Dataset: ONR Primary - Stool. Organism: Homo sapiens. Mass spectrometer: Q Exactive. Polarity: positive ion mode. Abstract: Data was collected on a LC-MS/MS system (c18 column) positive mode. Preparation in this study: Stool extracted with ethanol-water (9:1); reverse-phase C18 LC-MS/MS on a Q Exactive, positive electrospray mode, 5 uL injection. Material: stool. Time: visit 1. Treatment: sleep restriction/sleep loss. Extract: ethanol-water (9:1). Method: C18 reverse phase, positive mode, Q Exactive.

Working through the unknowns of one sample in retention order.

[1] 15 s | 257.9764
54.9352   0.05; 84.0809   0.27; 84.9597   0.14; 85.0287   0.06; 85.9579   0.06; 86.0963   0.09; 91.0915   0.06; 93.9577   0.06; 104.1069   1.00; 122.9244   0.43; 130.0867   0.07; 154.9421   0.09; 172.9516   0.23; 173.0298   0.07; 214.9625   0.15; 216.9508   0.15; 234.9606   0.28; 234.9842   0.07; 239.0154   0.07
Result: No formula scored well. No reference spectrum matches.

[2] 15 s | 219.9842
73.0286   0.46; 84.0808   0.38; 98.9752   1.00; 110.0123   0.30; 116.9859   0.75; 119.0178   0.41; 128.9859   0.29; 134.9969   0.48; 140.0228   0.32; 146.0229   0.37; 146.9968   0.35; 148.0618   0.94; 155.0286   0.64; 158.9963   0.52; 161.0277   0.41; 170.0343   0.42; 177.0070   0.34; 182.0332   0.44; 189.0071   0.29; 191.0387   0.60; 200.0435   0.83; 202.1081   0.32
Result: No formula scored well. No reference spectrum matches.

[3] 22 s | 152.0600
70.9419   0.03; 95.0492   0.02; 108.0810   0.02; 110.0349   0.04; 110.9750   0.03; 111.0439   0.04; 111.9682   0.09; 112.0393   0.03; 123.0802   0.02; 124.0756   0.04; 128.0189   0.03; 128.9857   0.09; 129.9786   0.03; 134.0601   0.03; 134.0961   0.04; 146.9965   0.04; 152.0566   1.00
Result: Fragments with one fitting formula: 112.0393 C5H6NO2+, 95.0492 C6H7O+. No formula scored well. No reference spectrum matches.

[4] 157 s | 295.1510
68.8914   0.06; 209.1170   0.07 = C12H17O3+ loss of C2H7NaO2; 295.1514   1.00 = C14H24NaO5+ (precursor)
Result: Best ion formula, uncertain: C14H24NaO5+. Another ion of the same compound would help confirm this.

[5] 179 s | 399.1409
202.0596   0.26 = C10H11NaO3+•; 380.8421   0.07; 399.1425   1.00 = C20H24NaO7+ (precursor)
Result: Best ion formula, uncertain: C20H24NaO7+. A better scan would help confirm this.

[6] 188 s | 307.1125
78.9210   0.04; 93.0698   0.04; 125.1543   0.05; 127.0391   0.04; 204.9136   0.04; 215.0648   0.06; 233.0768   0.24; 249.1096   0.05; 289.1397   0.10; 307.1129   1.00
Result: Fragments with one fitting formula: 127.0391 C6H7O3+, 93.0698 C7H9+. No formula scored well. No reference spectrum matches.

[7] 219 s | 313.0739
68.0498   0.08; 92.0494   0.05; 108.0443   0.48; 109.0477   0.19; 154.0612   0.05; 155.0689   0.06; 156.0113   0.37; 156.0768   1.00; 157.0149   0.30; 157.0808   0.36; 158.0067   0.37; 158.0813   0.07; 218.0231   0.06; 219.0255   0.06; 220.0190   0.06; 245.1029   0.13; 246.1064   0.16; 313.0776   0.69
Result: Fragments with one fitting formula: 156.0768 C6H10N3O2+, 154.0612 C6H8N3O2+, 108.0443 C6H6NO+, 92.0494 C6H6N+, 68.0498 C4H6N+. Ranked ion formulas (unconfirmed): C9H14N4NaO7+ (59% of fragment height). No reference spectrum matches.

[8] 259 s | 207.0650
84.9598   0.49; 91.0543   0.12 = C7H7+; 91.9094   0.06; 102.9701   0.06; 112.9041   0.05; 119.0400   0.06; 119.0489   0.27 = C8H7O+ loss of C3H4O3; 136.0527   0.06 = C8H8O2+•; 143.9970   0.09; 147.0438   0.20 = C9H7O2+ loss of C2H4O2; 151.0750   0.11 = C9H11O2+ loss of C2O2; 164.0470   0.35 = C9H8O3+•; 177.0536   0.06 = C10H9O3+ loss of CH2O; 179.0703   0.34 = C10H11O3+ loss of CO; 189.9889   0.05; 192.0416   0.11 = C10H8O4+•; 207.0650   1.00 = C11H11O4+ (precursor)
Result: C11H11O4+; most likely C11H10O4 as [M+H]+. No structure assigned.

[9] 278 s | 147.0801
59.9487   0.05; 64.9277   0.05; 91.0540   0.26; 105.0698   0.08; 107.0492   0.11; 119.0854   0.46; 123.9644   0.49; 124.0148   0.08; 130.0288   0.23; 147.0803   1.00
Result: Composition C10H11O+; not identified further.

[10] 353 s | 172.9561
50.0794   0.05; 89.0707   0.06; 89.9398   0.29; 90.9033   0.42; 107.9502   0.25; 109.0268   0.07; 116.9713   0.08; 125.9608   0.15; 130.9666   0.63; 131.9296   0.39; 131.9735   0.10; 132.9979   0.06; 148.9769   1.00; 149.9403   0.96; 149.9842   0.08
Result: Likely inorganic or metal-containing ion.

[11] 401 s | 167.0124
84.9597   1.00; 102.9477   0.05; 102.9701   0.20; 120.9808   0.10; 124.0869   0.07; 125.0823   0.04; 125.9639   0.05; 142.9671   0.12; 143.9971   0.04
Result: Likely inorganic or metal-containing ion.

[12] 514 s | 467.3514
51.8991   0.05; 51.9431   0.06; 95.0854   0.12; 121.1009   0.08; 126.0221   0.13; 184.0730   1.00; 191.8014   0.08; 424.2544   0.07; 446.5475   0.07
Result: Fragments with one fitting formula: 121.1009 C9H13+, 95.0854 C7H11+. No formula scored well. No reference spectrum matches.
